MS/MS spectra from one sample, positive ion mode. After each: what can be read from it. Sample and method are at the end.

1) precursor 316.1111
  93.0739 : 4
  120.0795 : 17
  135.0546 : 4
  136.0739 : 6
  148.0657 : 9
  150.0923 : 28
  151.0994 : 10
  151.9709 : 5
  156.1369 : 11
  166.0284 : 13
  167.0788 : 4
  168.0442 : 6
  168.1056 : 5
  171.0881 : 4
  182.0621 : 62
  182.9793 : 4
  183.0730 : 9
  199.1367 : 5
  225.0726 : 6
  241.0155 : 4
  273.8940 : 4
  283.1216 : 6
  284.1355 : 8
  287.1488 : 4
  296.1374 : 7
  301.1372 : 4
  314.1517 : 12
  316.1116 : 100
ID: Likely 5-O-Desmethyl Omeprazole Sulfide, COc1c(C)cnc(CSc2nc3ccc(O)cc3[nH]2)c1C (C16H17N3O2S, [M+H]+). RT 179 s.
Assigned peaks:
  120.0795 = C8H10N+ (loss of C8H8N2O2S)
  135.0546 = C7H7N2O+ (piece *c1nc2ccc(O)cc2[nH]1)
  136.0739 = C8H10NO+ (piece *c1ncc(C)c(OC)c1C)
  168.0442 = C11H6NO+ (loss of C5H12N2OS)
  182.0621 = C9H12NOS+ (piece *SCc1ncc(C)c(OC)c1C)
  225.0726 = C15H13S+ (loss of CH5N3O2)
  284.1355 = C16H18N3O2+ (loss of S)
  316.1116 = C16H18N3O2S+ precursor
Chance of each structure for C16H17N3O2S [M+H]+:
  5-O-Desmethyl Omeprazole Sulfide, COc1c(C)cnc(CSc2nc3ccc(O)cc3[nH]2)c1C (70%)
  something else (30%)

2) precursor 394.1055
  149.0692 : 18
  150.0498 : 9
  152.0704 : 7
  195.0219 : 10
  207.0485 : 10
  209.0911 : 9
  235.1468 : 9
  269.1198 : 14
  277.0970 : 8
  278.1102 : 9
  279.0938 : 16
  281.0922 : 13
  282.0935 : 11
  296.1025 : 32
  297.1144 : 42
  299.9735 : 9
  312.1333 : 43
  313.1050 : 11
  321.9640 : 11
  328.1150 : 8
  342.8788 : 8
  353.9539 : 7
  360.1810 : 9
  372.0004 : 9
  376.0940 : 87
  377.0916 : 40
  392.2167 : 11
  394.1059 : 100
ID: Losses from the precursor: H2O to 376.0940. Candidate ion formulas, none certain: C17H20N3O6S+, score 0.48; C15H19F3N3O4S+, score 0.46. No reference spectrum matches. RT 180 s.

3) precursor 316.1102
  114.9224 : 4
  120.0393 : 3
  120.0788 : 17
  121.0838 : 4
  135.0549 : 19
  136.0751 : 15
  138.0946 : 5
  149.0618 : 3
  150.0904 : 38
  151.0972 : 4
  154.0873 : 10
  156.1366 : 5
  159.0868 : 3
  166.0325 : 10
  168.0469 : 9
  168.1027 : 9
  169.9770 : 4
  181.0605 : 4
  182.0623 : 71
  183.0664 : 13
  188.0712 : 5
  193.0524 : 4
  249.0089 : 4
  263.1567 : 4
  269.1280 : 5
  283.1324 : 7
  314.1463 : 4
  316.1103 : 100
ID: Likely 5-O-Desmethyl Omeprazole Sulfide, COc1c(C)cnc(CSc2nc3ccc(O)cc3[nH]2)c1C (C16H17N3O2S, [M+H]+). RT 180 s.
Assigned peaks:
  120.0788 = C8H10N+ (loss of C8H8N2O2S)
  135.0549 = C7H7N2O+ (piece *c1nc2ccc(O)cc2[nH]1)
  136.0751 = C8H10NO+ (piece *c1ncc(C)c(OC)c1C)
  149.0618 = C6H13O2S+ (loss of C10H5N3)
  150.0904 = C9H12NO+ (piece *Cc1ncc(C)c(OC)c1C)
  168.0469 = C8H10NOS+ (loss of C8H8N2O)
  182.0623 = C9H12NOS+ (piece *SCc1ncc(C)c(OC)c1C)
  188.0712 = C8H14NO2S+ (loss of C8H4N2)
  269.1280 = C16H17N2O2+ (loss of HNS)
  316.1103 = C16H18N3O2S+ precursor
Chance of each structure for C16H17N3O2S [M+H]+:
  5-O-Desmethyl Omeprazole Sulfide, COc1c(C)cnc(CSc2nc3ccc(O)cc3[nH]2)c1C (72%)
  something else (28%)

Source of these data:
Organism: Homo sapiens
Mass spectrometer: maXis impact HD
Study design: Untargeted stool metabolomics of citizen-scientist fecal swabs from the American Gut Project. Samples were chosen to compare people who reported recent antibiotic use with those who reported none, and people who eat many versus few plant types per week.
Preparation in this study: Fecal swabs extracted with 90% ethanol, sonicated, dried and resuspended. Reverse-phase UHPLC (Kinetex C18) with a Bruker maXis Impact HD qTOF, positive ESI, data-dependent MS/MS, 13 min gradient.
Material: stool (fecal swab)
Extract: 90% ethanol-water
Method: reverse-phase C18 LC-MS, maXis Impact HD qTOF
Title: American Gut Phase 1 - Metabolomics
Tags: human, stool, fecal, metabolome
Accession: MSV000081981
